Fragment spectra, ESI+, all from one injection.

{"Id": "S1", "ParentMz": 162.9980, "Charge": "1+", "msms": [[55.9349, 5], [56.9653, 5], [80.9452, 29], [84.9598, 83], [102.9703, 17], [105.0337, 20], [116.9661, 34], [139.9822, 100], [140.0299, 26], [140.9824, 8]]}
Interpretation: Likely inorganic or metal-containing ion. A better scan would help confirm this. It comes off at 41 s.

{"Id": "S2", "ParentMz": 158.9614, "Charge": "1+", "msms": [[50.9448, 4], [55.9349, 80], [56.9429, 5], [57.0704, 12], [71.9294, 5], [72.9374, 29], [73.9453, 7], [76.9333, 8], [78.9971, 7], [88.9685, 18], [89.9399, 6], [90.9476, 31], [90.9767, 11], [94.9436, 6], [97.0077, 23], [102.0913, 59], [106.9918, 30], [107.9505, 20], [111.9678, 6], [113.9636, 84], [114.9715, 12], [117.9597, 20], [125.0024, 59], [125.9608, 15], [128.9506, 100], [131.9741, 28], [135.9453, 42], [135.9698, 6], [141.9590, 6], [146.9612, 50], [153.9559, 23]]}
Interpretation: Likely inorganic or metal-containing ion. It comes off at 64 s.

{"Id": "S3", "ParentMz": 190.1260, "Charge": "1+", "msms": [[55.0858, 3], [57.0704, 13, "C4H9+"], [78.0010, 16, "CH4NOS+"], [86.0964, 7, "C5H12N+"], [134.0635, 27, "C5H12NOS+ (C4H8 lost)"], [139.9815, 4], [172.9517, 4], [190.1258, 100, "C9H20NOS+ (precursor)"]]}
Interpretation: Ion C9H20NOS+, likely [M+H]+ of C9H19NOS; structure open. It comes off at 65 s.

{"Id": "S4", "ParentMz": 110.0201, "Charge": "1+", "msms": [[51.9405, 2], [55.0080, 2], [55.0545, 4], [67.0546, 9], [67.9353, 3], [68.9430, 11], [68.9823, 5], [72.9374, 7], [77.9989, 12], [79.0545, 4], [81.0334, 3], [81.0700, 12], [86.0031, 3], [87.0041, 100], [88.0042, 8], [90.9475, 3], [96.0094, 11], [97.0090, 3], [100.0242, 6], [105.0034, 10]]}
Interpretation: Likely magnesium adduct ion: MgC2H4N3O+. A better scan would help confirm this. It comes off at 100 s.

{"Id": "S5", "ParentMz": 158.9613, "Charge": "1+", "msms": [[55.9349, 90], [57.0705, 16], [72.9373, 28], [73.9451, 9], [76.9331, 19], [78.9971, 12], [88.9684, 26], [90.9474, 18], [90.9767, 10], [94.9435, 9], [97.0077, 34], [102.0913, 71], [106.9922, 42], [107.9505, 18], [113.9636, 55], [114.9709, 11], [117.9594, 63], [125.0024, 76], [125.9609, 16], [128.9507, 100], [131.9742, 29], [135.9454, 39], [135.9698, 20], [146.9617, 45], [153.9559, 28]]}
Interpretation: Likely inorganic or metal-containing ion. It comes off at 155 s.

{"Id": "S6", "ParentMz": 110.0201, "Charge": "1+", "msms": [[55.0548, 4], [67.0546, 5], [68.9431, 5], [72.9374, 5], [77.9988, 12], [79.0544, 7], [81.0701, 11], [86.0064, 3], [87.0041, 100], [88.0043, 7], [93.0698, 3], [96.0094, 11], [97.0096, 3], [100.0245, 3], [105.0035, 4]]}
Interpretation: No formula scored well. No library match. It comes off at 161 s.

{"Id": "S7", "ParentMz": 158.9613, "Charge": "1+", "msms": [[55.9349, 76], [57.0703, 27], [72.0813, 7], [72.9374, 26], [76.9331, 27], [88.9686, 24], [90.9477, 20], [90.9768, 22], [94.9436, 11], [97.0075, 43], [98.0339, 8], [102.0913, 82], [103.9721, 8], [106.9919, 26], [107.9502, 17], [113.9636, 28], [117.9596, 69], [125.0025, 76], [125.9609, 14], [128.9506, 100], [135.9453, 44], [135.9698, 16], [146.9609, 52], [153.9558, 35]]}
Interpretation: Likely inorganic or metal-containing ion. It comes off at 186 s.

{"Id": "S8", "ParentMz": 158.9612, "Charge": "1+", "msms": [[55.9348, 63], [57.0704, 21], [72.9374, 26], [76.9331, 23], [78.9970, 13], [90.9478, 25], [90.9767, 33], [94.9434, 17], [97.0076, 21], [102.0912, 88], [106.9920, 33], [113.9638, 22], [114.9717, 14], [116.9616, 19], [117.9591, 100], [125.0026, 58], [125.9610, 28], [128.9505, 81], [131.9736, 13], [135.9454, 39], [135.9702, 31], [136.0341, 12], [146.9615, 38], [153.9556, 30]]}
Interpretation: Likely inorganic or metal-containing ion. It comes off at 246 s.

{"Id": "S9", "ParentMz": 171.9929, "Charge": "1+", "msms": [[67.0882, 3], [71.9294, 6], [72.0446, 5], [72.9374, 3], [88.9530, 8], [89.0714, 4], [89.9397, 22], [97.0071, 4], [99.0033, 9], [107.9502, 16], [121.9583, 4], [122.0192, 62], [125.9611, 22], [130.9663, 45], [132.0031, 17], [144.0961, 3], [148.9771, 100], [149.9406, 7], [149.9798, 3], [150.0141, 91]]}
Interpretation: Likely inorganic or metal-containing ion. It comes off at 282 s.

{"Id": "S10", "ParentMz": 249.1103, "Charge": "1+", "msms": [[77.8976, 26], [80.9478, 21], [146.9361, 23], [193.0837, 100, "C9H14NaO3+ (C3H4O lost)"]]}
Interpretation: Tentative composition C12H18NaO4+. It comes off at 289 s.

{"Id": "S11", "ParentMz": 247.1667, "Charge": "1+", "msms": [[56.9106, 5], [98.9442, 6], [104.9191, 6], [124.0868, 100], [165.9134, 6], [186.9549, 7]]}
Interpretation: Possibly a dimer of the ion at 124.0868. No formula scored well. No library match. It comes off at 309 s.

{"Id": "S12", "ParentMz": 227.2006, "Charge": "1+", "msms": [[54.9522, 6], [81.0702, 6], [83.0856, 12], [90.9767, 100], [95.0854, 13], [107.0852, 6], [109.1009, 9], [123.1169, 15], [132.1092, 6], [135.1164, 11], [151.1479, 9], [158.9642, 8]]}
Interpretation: Ion C14H27O2+, likely [M+H]+ of C14H26O2; structure open. Some main peaks are unassigned, so the spectrum may be mixed. It comes off at 342 s.

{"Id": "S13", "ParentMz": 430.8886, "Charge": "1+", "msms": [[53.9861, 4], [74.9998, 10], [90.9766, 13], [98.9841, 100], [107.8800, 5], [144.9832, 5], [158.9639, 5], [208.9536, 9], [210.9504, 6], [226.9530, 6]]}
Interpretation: Likely inorganic or metal-containing ion. A better scan would help confirm this. It comes off at 366 s.

{"Id": "S14", "ParentMz": 190.1261, "Charge": "1+", "msms": [[54.9739, 5], [57.0704, 14, "C4H9+"], [78.0012, 15, "CH4NOS+"], [134.0635, 41, "C5H12NOS+ (C4H8 lost)"], [149.0234, 23], [190.1258, 100, "C9H20NOS+ (precursor)"]]}
Interpretation: Ion C9H20NOS+, likely [M+H]+ of C9H19NOS; structure open. It comes off at 368 s.

{"Id": "S15", "ParentMz": 402.3581, "Charge": "1+", "msms": [[57.0705, 5, "C4H9+"], [175.1881, 5], [228.0126, 5], [283.2638, 100, "C18H35O2+"], [284.2671, 12], [364.7659, 6], [402.3577, 20, "C23H48NO4+ (precursor)"]]}
Interpretation: Tentative composition C23H48NO4+. It comes off at 406 s.

{"Id": "S16", "ParentMz": 190.1261, "Charge": "1+", "msms": [[52.0719, 5], [57.0704, 13, "C4H9+"], [78.0012, 15, "CH4NOS+"], [134.0634, 29, "C5H12NOS+ (C4H8 lost)"], [149.0235, 26], [190.1259, 100, "C9H20NOS+ (precursor)"]]}
Interpretation: Ion C9H20NOS+, likely [M+H]+ of C9H19NOS; structure open. It comes off at 428 s.

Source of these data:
MS platform: Q Exactive
Run type: blank
Method: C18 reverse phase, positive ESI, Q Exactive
Project: ONR Primary Bile acids
